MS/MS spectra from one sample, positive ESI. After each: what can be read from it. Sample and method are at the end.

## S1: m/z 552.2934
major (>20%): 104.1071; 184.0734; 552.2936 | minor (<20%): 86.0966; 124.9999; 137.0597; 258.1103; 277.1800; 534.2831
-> By mass alone: 104.1071 C5H14NO+, 86.0966 C5H12N+. Possible markers: 104.1071 (choline). Ranked ion formulas (unconfirmed): C30H43NNaO7+ 0.82. Top candidate: [M+Na]+ of C30H43NO7. Eluted at 6.8 min.

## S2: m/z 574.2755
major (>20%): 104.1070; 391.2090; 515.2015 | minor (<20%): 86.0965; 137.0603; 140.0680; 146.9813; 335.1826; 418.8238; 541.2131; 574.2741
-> Precursor loses C3H9N to 515.2015. By mass alone: 104.1070 C5H14NO+, 86.0965 C5H12N+. Possible markers: 104.1070 (choline). Ranked ion formulas (unconfirmed): C25H46NNaO10P+ 0.35; C29H40N3O9+ 0.11. Eluted at 6.8 min.

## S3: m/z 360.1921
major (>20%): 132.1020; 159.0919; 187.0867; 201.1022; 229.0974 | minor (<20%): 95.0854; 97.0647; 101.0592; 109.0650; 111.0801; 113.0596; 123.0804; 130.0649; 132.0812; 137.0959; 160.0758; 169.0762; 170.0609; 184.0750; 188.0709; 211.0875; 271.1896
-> Tentatively CCCCC(NC(=O)C(Cc1c[nH]c2ccccc12)NC(C)=O)C(=O)O or a related isomer (C19H25N3O4, [M+H]+). Eluted at 6.9 min.

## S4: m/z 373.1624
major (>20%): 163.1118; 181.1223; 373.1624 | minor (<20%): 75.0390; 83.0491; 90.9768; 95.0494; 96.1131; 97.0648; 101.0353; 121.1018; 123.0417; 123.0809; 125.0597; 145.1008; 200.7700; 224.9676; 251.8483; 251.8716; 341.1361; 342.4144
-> Tentative composition C19H26NaO6+. Another ion of the same compound would help confirm this. Eluted at 7.0 min.

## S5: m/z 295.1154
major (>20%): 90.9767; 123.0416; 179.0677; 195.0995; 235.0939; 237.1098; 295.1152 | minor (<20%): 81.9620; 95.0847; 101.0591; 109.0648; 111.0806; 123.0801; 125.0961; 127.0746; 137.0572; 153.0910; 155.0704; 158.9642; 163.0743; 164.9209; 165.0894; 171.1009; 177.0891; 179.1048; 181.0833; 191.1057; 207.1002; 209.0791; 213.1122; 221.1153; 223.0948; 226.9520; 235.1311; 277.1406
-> Precursor loses C2H4O2 to 235.0939. Assigned ions: 237.1098 C11H18NaO4+, 235.0939 C11H16NaO4+, 195.0995 C9H16NaO3+, 123.0416 C5H8NaO2+. C13H20NaO6+; most likely C13H20O6 as [M+Na]+. No structure assigned. Eluted at 7.1 min.
Ranked candidates for C13H20O6 [M+Na]+: CC(=O)OC1CCC2(C)OC(=O)OCC2OC1(C)C (6%); CC(=O)OCC(=O)CCCC12OCC(C)(CO1)CO2 (5%); CC(=O)OC1C(C)OC2OCC(C)C2C1OC(C)=O (4%); COC1CCC(=O)OC(C)CC(OC(C)=O)C(=O)C1 (4%); (6-acetyl-2-acetyloxy-4,5-dimethyloxan-3-yl) acetate, CC(=O)OC1OC(C(C)=O)C(C)C(C)C1OC(C)=O (3%); other (78%)

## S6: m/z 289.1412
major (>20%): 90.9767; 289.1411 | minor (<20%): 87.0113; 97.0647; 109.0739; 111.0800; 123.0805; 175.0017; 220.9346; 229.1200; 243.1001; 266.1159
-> Precursor loses C2H4O2 to 229.1200. Ion formula C15H22NaO4+; adduct and structure open. Another ion of the same compound would help confirm this. Eluted at 7.2 min.

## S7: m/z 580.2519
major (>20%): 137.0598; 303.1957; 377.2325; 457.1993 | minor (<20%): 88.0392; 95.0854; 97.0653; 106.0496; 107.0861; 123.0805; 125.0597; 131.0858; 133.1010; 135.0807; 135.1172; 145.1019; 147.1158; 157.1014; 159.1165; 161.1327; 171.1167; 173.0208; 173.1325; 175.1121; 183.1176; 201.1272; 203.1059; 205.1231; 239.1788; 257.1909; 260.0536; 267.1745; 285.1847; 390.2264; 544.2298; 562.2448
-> Tentative composition C25H43NO12P+. Eluted at 7.2 min.

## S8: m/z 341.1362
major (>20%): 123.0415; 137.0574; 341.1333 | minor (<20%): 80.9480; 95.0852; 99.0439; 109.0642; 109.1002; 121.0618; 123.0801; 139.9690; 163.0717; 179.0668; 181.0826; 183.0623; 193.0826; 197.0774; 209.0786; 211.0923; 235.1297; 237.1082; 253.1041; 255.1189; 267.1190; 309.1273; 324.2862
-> By mass alone: 99.0439 C5H7O2+, 95.0852 C7H11+. Eluted at 7.5 min.

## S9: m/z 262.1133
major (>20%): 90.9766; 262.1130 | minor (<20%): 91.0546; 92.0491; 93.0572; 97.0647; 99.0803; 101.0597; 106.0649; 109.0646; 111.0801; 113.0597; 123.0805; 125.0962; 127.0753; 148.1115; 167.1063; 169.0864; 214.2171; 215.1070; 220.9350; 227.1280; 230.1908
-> Unknown. Eluted at 7.6 min.

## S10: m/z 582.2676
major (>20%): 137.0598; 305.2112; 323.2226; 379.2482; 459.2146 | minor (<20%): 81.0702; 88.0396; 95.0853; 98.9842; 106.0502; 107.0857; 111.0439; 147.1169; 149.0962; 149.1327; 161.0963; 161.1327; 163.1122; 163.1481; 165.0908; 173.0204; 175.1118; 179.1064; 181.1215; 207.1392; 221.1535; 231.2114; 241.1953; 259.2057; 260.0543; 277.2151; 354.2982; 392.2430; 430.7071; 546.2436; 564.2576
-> By mass alone: 111.0439 C6H7O2+, 106.0502 C3H8NO3+, 88.0396 C3H6NO2+. Ranked ion formulas (unconfirmed): C30H41NNaO9+ 0.28. Eluted at 7.6 min.

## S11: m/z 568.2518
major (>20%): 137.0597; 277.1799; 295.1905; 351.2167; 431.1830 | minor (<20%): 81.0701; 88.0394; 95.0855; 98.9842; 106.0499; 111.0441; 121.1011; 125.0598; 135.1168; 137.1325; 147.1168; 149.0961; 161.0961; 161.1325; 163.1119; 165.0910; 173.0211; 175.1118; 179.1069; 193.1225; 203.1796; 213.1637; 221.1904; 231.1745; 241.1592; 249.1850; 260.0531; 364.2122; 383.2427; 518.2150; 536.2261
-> By mass alone: 111.0441 C6H7O2+, 106.0499 C3H8NO3+, 88.0394 C3H6NO2+. Ranked ion formulas (unconfirmed): C24H43NO12P+ 0.41; C29H39NNaO9+ 0.13. Eluted at 7.6 min.

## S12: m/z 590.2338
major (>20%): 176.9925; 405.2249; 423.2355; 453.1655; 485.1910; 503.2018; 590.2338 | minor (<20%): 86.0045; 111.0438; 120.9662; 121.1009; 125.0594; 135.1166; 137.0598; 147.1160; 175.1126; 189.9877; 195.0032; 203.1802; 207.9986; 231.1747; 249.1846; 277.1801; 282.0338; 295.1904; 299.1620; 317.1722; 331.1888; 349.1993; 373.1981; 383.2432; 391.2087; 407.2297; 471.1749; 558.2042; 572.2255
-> Ranked ion formulas (unconfirmed): C28H36N3O11+ 0.27. Eluted at 7.6 min.

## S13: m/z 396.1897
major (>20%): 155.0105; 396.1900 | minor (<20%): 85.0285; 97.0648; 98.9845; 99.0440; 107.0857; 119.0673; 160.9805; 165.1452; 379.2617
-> By mass alone: 107.0857 C8H11+, 99.0440 C5H7O2+, 97.0648 C6H9O+, 85.0285 C4H5O2+. Eluted at 7.7 min.

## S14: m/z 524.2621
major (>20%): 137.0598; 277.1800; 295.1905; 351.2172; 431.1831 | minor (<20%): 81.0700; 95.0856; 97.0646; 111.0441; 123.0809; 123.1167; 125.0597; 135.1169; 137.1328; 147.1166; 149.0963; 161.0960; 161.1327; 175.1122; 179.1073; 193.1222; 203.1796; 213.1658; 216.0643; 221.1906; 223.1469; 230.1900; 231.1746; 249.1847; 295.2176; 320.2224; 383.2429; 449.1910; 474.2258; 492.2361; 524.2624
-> Precursor loses CH4O to 492.2361. By mass alone: 111.0441 C6H7O2+. Ranked ion formulas (unconfirmed): C23H43NO10P+ 0.47; C28H39NNaO7+ 0.12. Eluted at 7.8 min.

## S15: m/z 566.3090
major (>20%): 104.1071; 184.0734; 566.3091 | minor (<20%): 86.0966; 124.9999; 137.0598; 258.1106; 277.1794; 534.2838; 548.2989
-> Fragment formulas: 184.0734 C5H15NO4P+, 124.9999 C2H6O4P+, 104.1071 C5H14NO+, 86.0966 C5H12N+. Tentative composition C26H49NO10P+. Eluted at 7.8 min.

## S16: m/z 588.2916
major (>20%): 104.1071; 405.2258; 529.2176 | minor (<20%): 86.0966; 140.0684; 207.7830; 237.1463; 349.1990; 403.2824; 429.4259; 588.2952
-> Precursor loses C3H9N to 529.2176. By mass alone: 104.1071 C5H14NO+, 86.0966 C5H12N+. Possible markers: 104.1071 (choline), 86.0966 (leucine or isoleucine immonium). Ranked ion formulas (unconfirmed): C26H48NNaO10P+ 0.18. Eluted at 7.8 min.

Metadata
Species named by the depositors: Coral
Instrument: Q Exactive
Sample: material: whole coral
Study: Coral Organelles
Keywords: Coral, non-targted metabolomics
MassIVE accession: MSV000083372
